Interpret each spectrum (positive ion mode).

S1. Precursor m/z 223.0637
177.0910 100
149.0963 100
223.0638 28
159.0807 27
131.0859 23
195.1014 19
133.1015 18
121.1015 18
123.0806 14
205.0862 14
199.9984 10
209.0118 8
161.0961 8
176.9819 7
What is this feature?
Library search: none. Formula: undetermined. Small ions: 131.0859 C10H11+. Elutes at 6.8 min.

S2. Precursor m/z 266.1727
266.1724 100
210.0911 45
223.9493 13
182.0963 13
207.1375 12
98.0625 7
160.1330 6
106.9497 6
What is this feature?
Ion formula C13H25NNaO3+; adduct and structure open. Another ion of the same compound would help confirm this. Elutes at 6.8 min.

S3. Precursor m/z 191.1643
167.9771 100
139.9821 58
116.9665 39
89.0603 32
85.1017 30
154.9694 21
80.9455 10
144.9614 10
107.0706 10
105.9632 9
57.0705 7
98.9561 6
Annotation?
Reads as inorganic or metal-containing ion. Estimated probability 0.80. Elutes at 6.8 min.

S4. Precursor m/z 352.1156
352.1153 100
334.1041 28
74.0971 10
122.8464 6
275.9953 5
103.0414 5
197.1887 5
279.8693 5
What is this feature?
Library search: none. Formula: undetermined. Small ions: 74.0971 C4H12N+. Elutes at 6.9 min.

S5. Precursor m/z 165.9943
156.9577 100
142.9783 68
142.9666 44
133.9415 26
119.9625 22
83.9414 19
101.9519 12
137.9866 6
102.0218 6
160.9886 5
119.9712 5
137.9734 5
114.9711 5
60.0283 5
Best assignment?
Reads as inorganic or metal-containing ion. Estimated probability 0.80. Elutes at 6.9 min.

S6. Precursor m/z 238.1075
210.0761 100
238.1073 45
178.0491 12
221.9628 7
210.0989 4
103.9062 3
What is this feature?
C12H16NO4+; most likely C12H15NO4 as [M+H]+. No structure assigned. Estimated probability 0.74. Elutes at 6.9 min.
Peak assignments: 210.0761 = C10H12NO4+; 238.1073 = C12H16NO4+ precursor

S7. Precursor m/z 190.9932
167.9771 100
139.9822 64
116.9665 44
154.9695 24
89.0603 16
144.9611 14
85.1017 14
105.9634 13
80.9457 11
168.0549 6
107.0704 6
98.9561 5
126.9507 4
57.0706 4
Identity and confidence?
Reads as inorganic or metal-containing ion. Estimated probability 0.80. Elutes at 6.9 min.

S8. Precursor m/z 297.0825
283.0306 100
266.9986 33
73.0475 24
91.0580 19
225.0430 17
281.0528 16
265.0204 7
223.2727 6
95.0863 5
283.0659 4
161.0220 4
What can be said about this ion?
Probably not a sample metabolite as such: iron adduct ion, FeC10H25O4S+. Estimated probability 0.68. Elutes at 7.0 min.

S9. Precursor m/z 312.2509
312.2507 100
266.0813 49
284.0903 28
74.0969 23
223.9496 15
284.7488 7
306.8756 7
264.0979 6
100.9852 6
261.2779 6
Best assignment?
Ion formula C16H35NNaO3+; adduct and structure open. Another ion of the same compound would help confirm this. Elutes at 7.1 min.

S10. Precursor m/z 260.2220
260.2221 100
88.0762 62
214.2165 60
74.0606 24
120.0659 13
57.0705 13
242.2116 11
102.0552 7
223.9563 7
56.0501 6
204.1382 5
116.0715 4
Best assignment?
C14H30NO3+; most likely C14H29NO3 as [M+H]+. No structure assigned. Likely class: Carboxylic acids and derivatives. Estimated probability 0.98. Elutes at 7.1 min.
Peak assignments: 56.0501 = C3H6N+; 57.0705 = C4H9+; 74.0606 = C3H8NO+; 88.0762 = C4H10NO+; 102.0552 = C4H8NO2+; 116.0715 = C5H10NO2+; 120.0659 = C4H10NO3+; 214.2165 = C13H28NO+; 242.2116 = C14H28NO2+; 260.2221 = C14H30NO3+ precursor
Ranked candidates for C14H29NO3 [M+H]+: CCCCCCCCCCN(CCO)CC(=O)O (in silico), p=0.07; CCCCCCCCCCNC(C(=O)O)C(C)O, p=0.04; none of these, p=0.89

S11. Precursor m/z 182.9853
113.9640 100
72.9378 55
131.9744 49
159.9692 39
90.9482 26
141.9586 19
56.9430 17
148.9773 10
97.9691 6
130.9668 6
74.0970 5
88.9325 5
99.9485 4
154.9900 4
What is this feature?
Reads as inorganic or metal-containing ion. Estimated probability 0.80. Elutes at 7.2 min.

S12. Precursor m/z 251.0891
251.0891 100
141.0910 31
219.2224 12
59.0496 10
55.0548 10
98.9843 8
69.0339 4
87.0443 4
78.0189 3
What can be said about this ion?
Ion formula probably C11H16NaO5+. Estimated probability 0.51. Elutes at 7.3 min.
Peak assignments: 55.0548 = C4H7+; 59.0496 = C3H7O+; 69.0339 = C4H5O+; 87.0443 = C4H7O2+; 141.0910 = C8H13O2+; 251.0891 = C11H16NaO5+ precursor

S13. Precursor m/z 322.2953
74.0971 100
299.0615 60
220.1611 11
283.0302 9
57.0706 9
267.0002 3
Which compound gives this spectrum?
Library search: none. Formula: undetermined. Small ions: 74.0971 C4H12N+, 57.0706 C4H9+. Elutes at 7.3 min.

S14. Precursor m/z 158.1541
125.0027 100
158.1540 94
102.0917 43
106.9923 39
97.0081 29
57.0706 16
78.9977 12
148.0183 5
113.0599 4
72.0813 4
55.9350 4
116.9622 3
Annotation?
C9H20NO+; most likely C9H19NO as [M+H]+. No structure assigned. Elutes at 7.3 min.

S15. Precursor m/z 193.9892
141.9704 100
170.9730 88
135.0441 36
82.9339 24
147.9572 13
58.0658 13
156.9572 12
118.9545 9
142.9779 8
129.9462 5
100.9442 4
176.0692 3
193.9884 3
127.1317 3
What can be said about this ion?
Reads as inorganic or metal-containing ion. Estimated probability 0.80. Elutes at 7.4 min.

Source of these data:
Mass spectrometer: Q Exactive HF
Preparation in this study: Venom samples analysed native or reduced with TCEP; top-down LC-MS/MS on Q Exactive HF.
Run type: pooled QC
Data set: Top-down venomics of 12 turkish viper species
